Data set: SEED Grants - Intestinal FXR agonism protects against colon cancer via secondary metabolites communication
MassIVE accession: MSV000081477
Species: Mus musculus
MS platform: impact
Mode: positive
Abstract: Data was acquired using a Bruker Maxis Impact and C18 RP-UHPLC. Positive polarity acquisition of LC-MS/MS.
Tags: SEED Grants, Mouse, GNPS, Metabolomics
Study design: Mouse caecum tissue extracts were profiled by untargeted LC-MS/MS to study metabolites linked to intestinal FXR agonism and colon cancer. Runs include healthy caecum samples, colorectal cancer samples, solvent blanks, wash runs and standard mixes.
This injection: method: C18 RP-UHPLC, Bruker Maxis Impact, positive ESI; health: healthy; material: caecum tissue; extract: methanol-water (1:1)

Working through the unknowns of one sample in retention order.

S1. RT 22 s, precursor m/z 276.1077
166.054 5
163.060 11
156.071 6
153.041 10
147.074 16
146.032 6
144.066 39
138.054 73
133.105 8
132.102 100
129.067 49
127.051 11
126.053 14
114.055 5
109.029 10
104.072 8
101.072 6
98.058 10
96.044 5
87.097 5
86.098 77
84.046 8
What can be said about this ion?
Best ion formula, uncertain: C11H18NO7+.

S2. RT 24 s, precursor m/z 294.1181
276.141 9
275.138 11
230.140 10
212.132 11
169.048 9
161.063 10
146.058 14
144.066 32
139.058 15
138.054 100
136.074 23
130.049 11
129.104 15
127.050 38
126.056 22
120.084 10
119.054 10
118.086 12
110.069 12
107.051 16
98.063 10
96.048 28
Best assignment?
Tentatively N-Acetylmuramic Acid, CC(=O)NC1C(O)OC(CO)C(O)C1OC(C)C(=O)O (C11H19NO8, [M+H]+).

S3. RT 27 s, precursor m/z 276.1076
186.077 4 "C8H12NO4+ (loss of C3H6O3)"
166.088 4
145.071 6
144.065 42 "C6H10NO3+ (loss of C5H8O4)"
139.060 11
138.055 100 "C7H8NO2+ (loss of C4H10O5)"
126.055 24 "C6H8NO2+ (loss of C5H10O5)"
109.029 10 "C6H5O2+ (loss of C5H13NO5)"
99.045 4
98.061 11 "C5H8NO+ (loss of C6H10O6)"
97.029 7
96.045 22 "C5H6NO+ (loss of C6H12O6)"
Identity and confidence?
[M+H-H2O]+ of C11H19NO8, probably N-Acetylmuramic Acid, CC(=O)NC1C(O)OC(CO)C(O)C1OC(C)C(=O)O. Likely class: Organooxygen compounds.
Structure candidates, most likely first: N-Acetylmuramic Acid, CC(=O)NC1C(O)OC(CO)C(O)C1OC(C)C(=O)O as [M+H-H2O]+: 74%; CC(O)=NC1C2OCC(O2)C(O)C1OC(C)C(=O)O as [M+H]+: 13%; none of these: 13%

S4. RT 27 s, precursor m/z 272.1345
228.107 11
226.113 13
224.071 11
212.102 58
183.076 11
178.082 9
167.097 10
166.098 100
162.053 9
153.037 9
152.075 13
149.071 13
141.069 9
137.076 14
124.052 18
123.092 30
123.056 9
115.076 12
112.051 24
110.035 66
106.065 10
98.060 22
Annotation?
By mass alone: 123.056 C6H7N2O+.

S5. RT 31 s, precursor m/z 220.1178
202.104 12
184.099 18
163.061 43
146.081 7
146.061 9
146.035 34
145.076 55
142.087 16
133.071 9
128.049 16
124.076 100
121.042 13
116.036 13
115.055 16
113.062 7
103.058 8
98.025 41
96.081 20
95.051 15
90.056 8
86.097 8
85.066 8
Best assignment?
Tentatively pantothenic acid, CC(C)(CO)C(O)C(=O)NCCC(=O)O (C9H17NO5, [M+H]+).

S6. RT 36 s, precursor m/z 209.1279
209.128 14 "C11H17N2O2+ (precursor)"
192.120 5
191.118 21 "C11H15N2O+ (loss of H2O)"
150.111 13
149.107 100 "C9H13N2+ (loss of C2H4O2)"
138.051 4
137.045 40
110.033 7
What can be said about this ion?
Best ion formula, uncertain: C11H17N2O2+.

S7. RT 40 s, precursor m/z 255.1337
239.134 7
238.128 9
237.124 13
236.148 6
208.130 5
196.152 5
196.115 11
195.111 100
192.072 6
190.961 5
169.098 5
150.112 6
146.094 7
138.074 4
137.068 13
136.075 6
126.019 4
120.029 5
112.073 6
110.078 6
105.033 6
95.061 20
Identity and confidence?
Best ion formula, uncertain: C12H19N2O4+.

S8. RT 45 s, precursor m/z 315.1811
315.179 12 "C17H23N4O2+ (precursor)"
313.164 5
299.154 13
298.158 24
257.080 7
213.128 8 "C15H17O+ (loss of C2H6N4O)"
209.089 6
205.096 6
186.125 6
184.027 6
169.094 39
168.070 7
167.078 7
159.093 9
152.066 5
150.985 7
149.060 32 "C9H9O2+ (loss of C8H14N4)"
132.082 7
131.068 29
130.065 100 "C9H8N+ (loss of C8H15N3O2)"
129.098 12
99.043 6
Identity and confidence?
C17H23N4O2+; most likely C17H22N4O2 as [M+H]+. No structure assigned.

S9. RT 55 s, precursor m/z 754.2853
622.037 5
586.453 4
580.217 4
481.190 3
479.181 13
437.136 3
297.112 7 "C18H17O4+"
294.125 8
277.109 24
276.156 3
276.107 100 "C11H18NO7+"
216.027 4
204.088 3
186.076 37 "C8H12NO4+"
169.070 5
168.066 27 "C8H10NO3+"
144.067 9
138.055 40 "C7H8NO2+"
126.056 15 "C6H8NO2+"
120.084 3
What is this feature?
Tentatively CC(=O)NC1C(OC2C(CO)OC(O)C(NC(C)=O)C2OC(C)C(=O)O)OC(CO)C(OC2OC(CO)C(O)C(OC(C)C(=O)O)C2NC(C)=O)C1O or a related isomer (C30H49N3O20, [M+H-H2O]+). Likely class: Organooxygen compounds.
Structure candidates for C30H49N3O20 [M+H-H2O]+, most likely first: CC(=O)NC1C(OC2C(CO)OC(O)C(NC(C)=O)C2OC(C)C(=O)O)OC(CO)C(OC2OC(CO)C(O)C(OC(C)C(=O)O)C2NC(C)=O)C1O: 23%; none of these: 77%

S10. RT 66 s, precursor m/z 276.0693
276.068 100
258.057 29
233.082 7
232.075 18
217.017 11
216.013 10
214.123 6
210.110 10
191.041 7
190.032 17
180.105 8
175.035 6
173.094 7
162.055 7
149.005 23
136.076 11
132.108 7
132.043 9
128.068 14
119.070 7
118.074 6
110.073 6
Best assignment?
Best ion formula, uncertain: C14H14NO3S+. A better scan would help confirm this.

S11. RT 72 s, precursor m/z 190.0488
163.064 9
162.054 100 "C9H8NO2+ (loss of CO)"
145.048 6
144.043 20
134.059 6
116.050 15 "C8H6N+ (loss of C2H2O3)"
107.028 5
95.020 3
90.043 3
What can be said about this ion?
Best ion formula, uncertain: C10H8NO3+. A better scan would help confirm this.

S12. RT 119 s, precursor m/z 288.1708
229.096 49
216.866 5
194.062 4
186.069 4
185.108 8 "C12H13N2+ (loss of C4H9NO2)"
184.095 12
183.092 100 "C12H11N2+ (loss of C4H11NO2)"
170.084 5
169.084 19
168.081 43 "C12H10N+ (loss of C4H12N2O2)"
167.068 8
166.062 5
157.084 19
156.080 89 "C11H10N+ (loss of C5H12N2O2)"
155.073 10 "C11H9N+•"
144.081 13 "C10H10N+ (loss of C6H12N2O2)"
143.118 5 "C7H15N2O+ (loss of C9H7NO)"
137.097 5 "C9H13O+ (loss of C7H9N3O)"
129.102 9 "C6H13N2O+ (loss of C10H9NO)"
129.069 19
116.055 6
102.050 4
Which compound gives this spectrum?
Best ion formula, uncertain: C16H22N3O2+.

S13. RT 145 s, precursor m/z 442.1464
334.137 3
313.107 5
297.081 9
296.078 100 "C14H10N5O3+ (loss of C5H10N2O3)"
295.093 61
195.052 5 "C7H7N4O3+"
185.086 4
181.058 3
177.040 7
176.056 16
152.056 5
136.080 3
129.102 5 "C6H13N2O+"
120.043 8
110.076 4
84.046 3
What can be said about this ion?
[M+H]+ of C19H19N7O6, probably folic acid, Nc1nc(=O)c2nc(CNc3ccc(C(=O)NC(CCC(=O)O)C(=O)O)cc3)cnc2[nH]1. Likely class: Carboxylic acids and derivatives.
Structure candidates for C19H19N7O6 [M+H]+, most likely first: folic acid, Nc1nc(=O)c2nc(CNc3ccc(C(=O)NC(CCC(=O)O)C(=O)O)cc3)cnc2[nH]1: 77%; NC(CCC(=O)Nc1nc(O)c2nc(CNc3ccc(C(=O)O)cc3)cnc2n1)C(=O)O (in silico): 3%; none of these: 20%

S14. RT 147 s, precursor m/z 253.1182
253.118 100 "C12H17N2O4+ (precursor)"
235.108 32 "C12H15N2O3+ (loss of H2O)"
209.127 10
208.120 43 "C11H16N2O2+•"
207.111 63
194.102 25
193.097 19 "C10H13N2O2+ (loss of C2H4O2)"
191.117 11
190.106 11
189.101 63 "C11H13N2O+ (loss of CH2O2 + H2O)"
176.092 11
175.087 32 "C10H11N2O+ (loss of C2H6O3)"
173.108 11 "C11H13N2+ (loss of CH4O4)"
162.116 17 "C10H14N2+•"
161.105 20
149.106 40 "C9H13N2+ (loss of C3H4O4)"
148.092 9
147.091 28 "C9H11N2+ (loss of C3H6O4)"
146.084 10 "C9H10N2+•"
136.093 10
135.091 63 "C8H11N2+ (loss of C4H6O4)"
106.066 9
What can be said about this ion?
Tentatively 3-ethyl-2,5-pyrazinedipropanoic acid, CCc1nc(CCC(=O)O)cnc1CCC(=O)O (C12H16N2O4, [M+H]+).
Structure candidates for C12H16N2O4 [M+H]+, most likely first: 3-ethyl-2,5-pyrazinedipropanoic acid, CCc1nc(CCC(=O)O)cnc1CCC(=O)O: 54%; Cc1nc(CCC(=O)O)c(C)nc1CCC(=O)O: 11%; none of these: 35%

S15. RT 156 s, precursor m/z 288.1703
230.101 13
229.096 30 "C13H13N2O2+ (loss of C3H9N)"
185.107 6 "C12H13N2+ (loss of C4H9NO2)"
184.094 14
183.091 100 "C12H11N2+ (loss of C4H11NO2)"
170.091 8
169.078 21
168.080 48 "C12H10N+ (loss of C4H12N2O2)"
167.075 9
166.063 4
157.086 11
156.081 89 "C11H10N+ (loss of C5H12N2O2)"
155.074 3
144.081 17 "C10H10N+ (loss of C6H12N2O2)"
129.070 17 "C10H9+ (loss of C6H13N3O2)"
128.062 3
What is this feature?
Best ion formula, uncertain: C16H22N3O2+.

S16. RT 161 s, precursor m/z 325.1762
325.176 100 "C16H25N2O5+ (precursor)"
308.163 4
307.161 6
226.128 6
225.124 39 "C11H17N2O3+ (loss of C5H8O2)"
223.062 2
208.118 3
207.206 2
207.113 26 "C11H15N2O2+ (loss of C5H10O3)"
191.080 1
190.104 2
189.106 3
181.105 1
175.075 2 "C11H11O2+ (loss of C5H14N2O3)"
163.087 4 "C9H11N2O+ (loss of C7H14O4)"
138.080 2
136.077 2
127.057 3
126.054 11 "C6H8NO2+ (loss of C10H17NO3)"
125.071 7 "C6H9N2O+"
124.064 2
101.061 2 "C5H9O2+"
Annotation?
C16H25N2O5+; most likely C16H24N2O5 as [M+H]+. No structure assigned. A better scan would help confirm this.

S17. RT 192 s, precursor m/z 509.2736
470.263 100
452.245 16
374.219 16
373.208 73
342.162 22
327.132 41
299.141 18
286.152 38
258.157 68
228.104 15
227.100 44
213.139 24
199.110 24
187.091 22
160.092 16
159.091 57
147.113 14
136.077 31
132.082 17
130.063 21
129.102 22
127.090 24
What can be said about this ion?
By mass alone: 159.091 C10H11N2+, 147.113 C6H15N2O2+, 129.102 C6H13N2O+. Commonly read as 159.091 (tryptophan immonium), though other structures fit.

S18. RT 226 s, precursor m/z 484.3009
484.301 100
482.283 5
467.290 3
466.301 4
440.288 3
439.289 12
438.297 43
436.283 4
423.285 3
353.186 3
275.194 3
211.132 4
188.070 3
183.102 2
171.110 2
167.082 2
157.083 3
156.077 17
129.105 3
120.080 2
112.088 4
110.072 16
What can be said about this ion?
Formula candidates: C24H42N3O7+ 0.27. Mass differences fit CH2O2 to 438.297.

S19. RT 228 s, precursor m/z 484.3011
484.302 100 "C24H42N3O7+ (precursor)"
482.284 4
466.291 6 "C24H40N3O6+ (loss of H2O)"
440.305 5
439.298 11
438.294 33
436.275 2
421.286 5
420.288 7
293.210 3 "C18H29O3+ (loss of C6H13N3O4)"
258.130 3 "C7H20N3O7+"
224.098 2
211.143 5 "C11H19N2O2+"
193.123 2 "C12H17O2+"
186.151 3
157.124 3
157.082 3
156.078 25
120.081 6 "C8H10N+"
111.080 2 "C7H11O+"
110.073 28
97.067 3
Which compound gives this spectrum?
Best ion formula, uncertain: C24H42N3O7+. Likely class: Carboxylic acids and derivatives.

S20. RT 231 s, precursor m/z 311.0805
311.079 13 "C12H15N4O4S+ (precursor)"
246.107 3
245.104 11 "C12H13N4O2+ (loss of H2O2S)"
230.080 8
218.023 9 "C6H8N3O4S+ (loss of C6H7N)"
173.058 15 "C9H7N3O+•"
157.080 10
156.077 100 "C6H10N3O2+ (loss of C6H5NO2S)"
156.011 25 "C6H6NO2S+ (loss of C6H9N3O2)"
155.068 7
154.061 17 "C6H8N3O2+ (loss of C6H7NO2S)"
141.053 6
127.050 3
108.045 43
92.051 9
Annotation?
[M+H]+ of C12H14N4O4S, probably Sulfadimethoxine, COc1cc(NS(=O)(=O)c2ccc(N)cc2)nc(OC)n1. Likely class: Benzene and substituted derivatives.
Structure candidates for C12H14N4O4S [M+H]+, most likely first: Sulfadimethoxine, COc1cc(NS(=O)(=O)c2ccc(N)cc2)nc(OC)n1: 78%; sulphamoprine, COc1cc(OC)nc(NS(=O)(=O)c2ccc(N)cc2)n1: 9%; Sulfadoxine, COc1ncnc(NS(=O)(=O)c2ccc(N)cc2)c1OC: 5%; none of these: 8%

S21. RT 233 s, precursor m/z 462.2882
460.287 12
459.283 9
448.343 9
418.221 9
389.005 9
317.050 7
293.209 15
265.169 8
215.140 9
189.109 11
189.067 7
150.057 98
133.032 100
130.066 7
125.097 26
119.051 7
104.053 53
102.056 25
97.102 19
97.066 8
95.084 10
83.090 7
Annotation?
Best ion formula, uncertain: C23H44NO6S+.

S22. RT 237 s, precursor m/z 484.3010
484.301 100
475.320 5
466.290 8 "C24H40N3O6+ (loss of H2O)"
440.311 4 "C23H42N3O5+ (loss of CO2)"
439.294 6
438.296 25 "C23H40N3O5+ (loss of CH2O2)"
420.288 6
212.135 3
211.133 12 "C12H19O3+"
202.127 3
201.124 6 "C9H17N2O3+"
199.180 4 "C11H23N2O+"
193.124 4
183.109 4
159.112 3 "C7H15N2O2+"
156.077 51 "C6H10N3O2+"
146.061 3
129.107 4
120.081 3 "C8H10N+"
110.072 28 "C5H8N3+"
109.104 3
95.088 3
Identity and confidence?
Best ion formula, uncertain: C24H42N3O7+.
